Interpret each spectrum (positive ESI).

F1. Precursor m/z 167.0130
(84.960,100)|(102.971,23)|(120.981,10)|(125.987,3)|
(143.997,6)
Likely inorganic or metal-containing ion. Estimated probability 0.80. Observed at 214 s.

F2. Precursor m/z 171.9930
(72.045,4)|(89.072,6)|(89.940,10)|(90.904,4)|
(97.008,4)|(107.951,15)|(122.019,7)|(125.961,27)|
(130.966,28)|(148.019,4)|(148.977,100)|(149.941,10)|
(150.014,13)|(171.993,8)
Likely inorganic or metal-containing ion. Estimated probability 0.80. Observed at 184 s.

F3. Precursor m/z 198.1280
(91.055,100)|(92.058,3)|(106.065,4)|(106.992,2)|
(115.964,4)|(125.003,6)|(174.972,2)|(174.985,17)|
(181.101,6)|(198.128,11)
Composition C14H16N+; not identified further. This scan alone may not settle the call. Estimated probability 0.98. Observed at 167 s.
Fragment ions: 198.128 = C14H16N+ (precursor); 181.101 = C14H13+ (NH3 lost); 91.055 = C7H7+ (C7H9N lost)

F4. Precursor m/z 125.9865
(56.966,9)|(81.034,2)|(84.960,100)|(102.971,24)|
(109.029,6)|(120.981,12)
Reads as calcium adduct ion (CaC3H4NO2+). Estimated probability 0.65. Observed at 202 s.

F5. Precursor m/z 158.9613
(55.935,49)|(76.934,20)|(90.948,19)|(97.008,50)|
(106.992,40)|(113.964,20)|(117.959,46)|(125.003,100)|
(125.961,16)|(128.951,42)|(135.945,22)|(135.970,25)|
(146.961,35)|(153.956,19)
Likely inorganic or metal-containing ion. Estimated probability 0.80. Observed at 172 s.

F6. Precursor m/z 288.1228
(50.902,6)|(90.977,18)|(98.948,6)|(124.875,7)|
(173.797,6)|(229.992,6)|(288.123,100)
Best ion formula, uncertain: C16H18NO4+. Another ion of the same compound would help confirm this. Observed at 180 s.

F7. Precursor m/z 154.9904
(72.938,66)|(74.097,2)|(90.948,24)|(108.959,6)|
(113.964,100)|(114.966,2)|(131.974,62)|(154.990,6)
Likely inorganic or metal-containing ion. Estimated probability 0.80. Observed at 190 s.

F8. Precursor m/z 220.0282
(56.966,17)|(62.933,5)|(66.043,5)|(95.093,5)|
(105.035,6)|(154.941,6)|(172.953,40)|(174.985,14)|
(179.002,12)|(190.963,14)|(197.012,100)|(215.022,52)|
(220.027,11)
Likely metal adduct ion. Estimated probability 0.87. Observed at 174 s.

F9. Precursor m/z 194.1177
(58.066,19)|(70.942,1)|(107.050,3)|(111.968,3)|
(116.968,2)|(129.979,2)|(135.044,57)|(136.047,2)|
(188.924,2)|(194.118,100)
Tentatively (4-carboxyphenyl)methyl-trimethylazanium, C[N+](C)(C)Cc1ccc(C(=O)O)cc1 (C11H16NO2, [M]+). Estimated probability 0.58. Observed at 192 s.
Candidates for C11H16NO2 [M]+, with the chance of each: (4-carboxyphenyl)methyl-trimethylazanium, C[N+](C)(C)Cc1ccc(C(=O)O)cc1 58%; (3-carboxyphenyl)methyl-trimethylazanium, C[N+](C)(C)Cc1cccc(C(=O)O)c1 6%; something else 36%
Fragment ions: 194.118 = C11H16NO2+ (precursor); 135.044 = C8H7O2+ (C3H9N lost); 107.050 = C7H7O+ (C4H9NO lost); 58.066 = C3H8N+ (C8H8O2 lost)

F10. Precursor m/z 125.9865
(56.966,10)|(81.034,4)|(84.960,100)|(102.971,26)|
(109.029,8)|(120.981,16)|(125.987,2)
Reads as calcium adduct ion (CaC3H4NO2+). Estimated probability 0.65. Observed at 172 s.

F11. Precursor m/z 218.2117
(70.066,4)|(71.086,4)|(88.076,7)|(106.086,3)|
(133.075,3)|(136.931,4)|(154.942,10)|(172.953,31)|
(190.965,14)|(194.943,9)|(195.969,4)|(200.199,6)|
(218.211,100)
Composition C12H28NO2+; not identified further. Observed at 198 s.

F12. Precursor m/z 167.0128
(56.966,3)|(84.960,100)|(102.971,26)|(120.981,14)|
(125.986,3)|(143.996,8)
Likely inorganic or metal-containing ion. Estimated probability 0.80. Observed at 183 s.

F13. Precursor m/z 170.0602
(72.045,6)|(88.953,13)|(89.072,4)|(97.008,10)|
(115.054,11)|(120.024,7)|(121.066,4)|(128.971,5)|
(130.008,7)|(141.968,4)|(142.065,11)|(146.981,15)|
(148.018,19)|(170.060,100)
Best ion formula, uncertain: C11H8NO+. Observed at 188 s.

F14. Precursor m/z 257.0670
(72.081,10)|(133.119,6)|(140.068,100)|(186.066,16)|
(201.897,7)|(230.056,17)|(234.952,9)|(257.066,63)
Precursor loses HCN to 230.056. Observed at 163 s.

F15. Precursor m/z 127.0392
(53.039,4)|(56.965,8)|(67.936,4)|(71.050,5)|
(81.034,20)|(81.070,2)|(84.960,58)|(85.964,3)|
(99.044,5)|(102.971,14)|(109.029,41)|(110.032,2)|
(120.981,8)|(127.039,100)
Composition C6H7O3+; not identified further. Observed at 185 s.

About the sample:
Acquired on: Q Exactive
Study design: Male Sprague Dawley rats were fed a control diet or a prebiotic diet (galactooligosaccharides and polydextrose) and fecal and plasma metabolomes were profiled by untargeted LC-MS/MS. Some animals were also subjected to sleep deprivation or social defeat stress. Samples were taken over several time points, alongside environmental samples, blanks and standards.
Preparation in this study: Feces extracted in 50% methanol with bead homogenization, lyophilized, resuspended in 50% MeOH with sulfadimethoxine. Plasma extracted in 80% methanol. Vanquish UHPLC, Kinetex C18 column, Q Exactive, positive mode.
Strain: Sprague Dawley
Extract: methanol-water methanol-water (1:1)
Run type: medium control
Method: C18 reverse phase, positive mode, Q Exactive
Title: ONR Primary - Stool and Plasma
Tags: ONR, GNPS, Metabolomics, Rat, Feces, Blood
